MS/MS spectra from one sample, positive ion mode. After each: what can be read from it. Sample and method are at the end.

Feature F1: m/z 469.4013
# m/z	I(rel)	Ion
95.0854	13	C7H11+
109.1010	20	C8H13+
123.1176	10
149.1329	13	C11H17+
163.1491	15
191.1798	100	C14H23+
192.1838	12
203.1812	8
205.1954	29	C15H25+
217.1971	10
219.2110	63	C16H27+
220.2152	6
409.3825	41	C30H49+ loss of C2H4O2
469.4027	35	C32H53O2+ (precursor)
Annotation: Ion C32H53O2+, likely [M+H]+ of C32H52O2; structure open. Likely class: Prenol lipids. Eluted at 1160 s.
Possible structures for C32H52O2 [M+H]+ (probability): beta-amyrin acetate, CC(=O)OC1CCC2(C)C(CCC3(C)C2CC=C2C4CC(C)(C)CCC4(C)CCC23C)C1(C)C 7% | CC(=O)OC1CCC2(C)C(CCC3(C)C2CC=C2C4C(C)C(C)CCC4(C)CCC23C)C1(C)C 7% | none of these 86%

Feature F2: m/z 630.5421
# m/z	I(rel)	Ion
81.0702	6	C6H9+
93.0700	6	C7H9+
121.1010	5
123.1176	15
149.1328	6	C11H17+
163.1478	12	C12H19+
193.1234	8
207.1382	14	C13H19O2+
217.1952	9	C16H25+
221.1512	5
241.1966	9
259.2068	12
277.2169	100	C18H29O2+
278.2187	10
Annotation: Ion C40H72NO4+, likely [M+NH4]+ of C40H68O4; structure open. Eluted at 1162 s.

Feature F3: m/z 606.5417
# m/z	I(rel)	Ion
83.0862	20	C6H11+
93.0701	20	C7H9+
95.0864	18
97.1015	29	C7H13+
111.1170	27	C8H15+
121.1013	30
135.1169	23
147.1165	18
149.1326	16	C11H17+
195.1379	18	C12H19O2+
235.1696	20	C15H23O2+
275.2008	34	C18H27O2+
277.2159	100	C18H29O2+
555.5140	46
Annotation: Ion C38H72NO4+, likely [M+NH4]+ of C38H68O4; structure open. Eluted at 1163 s.

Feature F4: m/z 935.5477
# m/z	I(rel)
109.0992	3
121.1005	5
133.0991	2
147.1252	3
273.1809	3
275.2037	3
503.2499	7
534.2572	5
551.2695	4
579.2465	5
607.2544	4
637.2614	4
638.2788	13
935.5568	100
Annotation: No confident formula. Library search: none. Eluted at 1163 s.

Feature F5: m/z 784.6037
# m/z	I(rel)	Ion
211.1146	8
225.1277	7	C16H17O+
237.1288	7
239.1428	6	C17H19O+
253.1260	6	C10H21O7+
267.1740	35	C19H23O+
277.1557	11
285.1858	6	C19H25O2+
295.1699	100	C20H23O2+
296.1740	14
313.1790	44	C20H25O3+
489.3608	7
559.4171	6
577.4271	16
Annotation: Ion formula probably C48H82NO7+. Eluted at 1165 s.

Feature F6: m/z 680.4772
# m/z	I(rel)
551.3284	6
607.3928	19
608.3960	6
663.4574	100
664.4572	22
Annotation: Ion formula probably C42H67NO4P+. A better scan would help confirm this. Eluted at 1167 s.

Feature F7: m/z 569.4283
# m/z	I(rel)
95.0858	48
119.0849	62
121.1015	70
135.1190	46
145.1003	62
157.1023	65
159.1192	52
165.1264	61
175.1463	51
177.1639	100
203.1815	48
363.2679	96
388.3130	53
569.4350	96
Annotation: Low-mass fragments fit 119.0849 C9H11+, 95.0858 C7H11+. No confident formula. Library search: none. Eluted at 1173 s.

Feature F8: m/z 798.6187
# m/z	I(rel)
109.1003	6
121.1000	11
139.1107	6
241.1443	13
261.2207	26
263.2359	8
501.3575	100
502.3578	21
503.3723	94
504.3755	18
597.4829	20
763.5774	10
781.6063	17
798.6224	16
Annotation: Low-mass fragments fit 109.1003 C8H13+. No confident formula. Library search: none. Eluted at 1174 s.

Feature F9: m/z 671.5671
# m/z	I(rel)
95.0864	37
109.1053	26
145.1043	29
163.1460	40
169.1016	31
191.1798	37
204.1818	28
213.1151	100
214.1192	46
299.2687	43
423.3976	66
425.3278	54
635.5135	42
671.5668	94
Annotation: Low-mass fragments fit 169.1016 C13H13+. No confident formula. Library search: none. Eluted at 1176 s.

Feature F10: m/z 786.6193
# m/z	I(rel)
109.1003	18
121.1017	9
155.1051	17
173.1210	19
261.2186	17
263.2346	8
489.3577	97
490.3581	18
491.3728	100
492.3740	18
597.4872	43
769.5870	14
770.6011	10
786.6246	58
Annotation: Low-mass fragments fit 109.1003 C8H13+. No confident formula. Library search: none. Eluted at 1177 s.

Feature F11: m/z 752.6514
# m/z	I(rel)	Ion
101.0974	19
113.1352	19
117.0902	54	C6H13O2+
141.1639	22	C10H21+
175.1330	28	C9H19O3+
233.1745	20	C12H25O4+
253.2877	39	C18H37+
307.2278	18
311.3312	68	C21H43O+
369.3732	90	C24H49O2+
423.3633	27
441.3718	54
735.6319	29	C42H87O9+ loss of NH3
752.6560	100	C42H90NO9+ (precursor)
Annotation: Ion C42H90NO9+, likely [M+NH4]+ of C42H86O9; structure open. Likely class: Organooxygen compounds. Eluted at 1181 s.

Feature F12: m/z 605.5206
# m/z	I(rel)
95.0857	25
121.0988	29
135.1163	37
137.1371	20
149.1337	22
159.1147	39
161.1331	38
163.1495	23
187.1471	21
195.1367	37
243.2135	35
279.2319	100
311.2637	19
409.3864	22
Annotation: The ion is C37H69N2O4+. This ion alone may not settle the call. Eluted at 1183 s.

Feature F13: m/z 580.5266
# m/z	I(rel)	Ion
95.0861	10	C7H11+
123.1180	7
135.1155	6
137.1314	6	C10H17+
151.1460	8
159.1203	6
173.1311	5	C13H17+
177.1304	5
195.1370	10	C12H19O2+
209.1550	11
243.2106	5	C18H27+
261.2209	9	C18H29O+
279.2307	100	C18H31O2+
280.2331	11
Annotation: Ion formula probably C36H70NO4+. This ion alone may not settle the call. Eluted at 1184 s.

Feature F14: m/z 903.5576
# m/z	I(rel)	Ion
81.0714	1
175.1367	1
515.2456	2
519.2336	2	C31H35O7+
520.2483	8	C34H34NO4+
533.2438	1	C34H33N2O4+
548.2764	1
575.2674	5	C37H37NO5+•
593.2730	5	C35H37N4O5+
606.2796	11	C38H40NO6+
607.2906	2	C36H39N4O5+
625.2586	3
886.5713	1
903.5631	100	C55H75N4O7+ (precursor)
Annotation: Ion formula probably C55H75N4O7+. Likely class: Tetrapyrroles and derivatives. Eluted at 1185 s.
Possible structures for C55H74N4O7 [M+H]+ (probability): C=Cc1c(C)c2cc3nc(c4c5nc(cc6[nH]c(cc1[nH]2)c(C)c6CC)C(C)=C5C(=O)OC4(O)C(=O)OC)C(CCC(=O)OCC=C(C)CCCC(C)CCCC(C)CCCC(C)C)C3C 32% | C=Cc1c(C)c2cc3nc(c4c5nc(cc6[nH]c(cc1[nH]2)c(C)c6CC)C(C)=C5C1(O)OOC41C(=O)OC)C(CCC(=O)OCC=C(C)CCCC(C)CCCC(C)CCCC(C)C)C3C 10% | none of these 58%

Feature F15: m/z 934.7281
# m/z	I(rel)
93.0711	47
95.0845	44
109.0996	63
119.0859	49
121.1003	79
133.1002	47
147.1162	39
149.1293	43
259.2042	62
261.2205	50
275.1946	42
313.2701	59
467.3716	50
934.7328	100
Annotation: Low-mass fragments fit 119.0859 C9H11+, 95.0845 C7H11+. No confident formula. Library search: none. Eluted at 1187 s.

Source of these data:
Source given for the study: eudicotyledons
Mass spectrometer: Maxis II q-TOF
Study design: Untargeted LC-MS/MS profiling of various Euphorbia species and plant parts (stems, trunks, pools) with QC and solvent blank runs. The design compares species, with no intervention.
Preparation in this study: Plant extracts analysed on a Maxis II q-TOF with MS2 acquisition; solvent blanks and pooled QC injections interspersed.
Title: Various plant parts
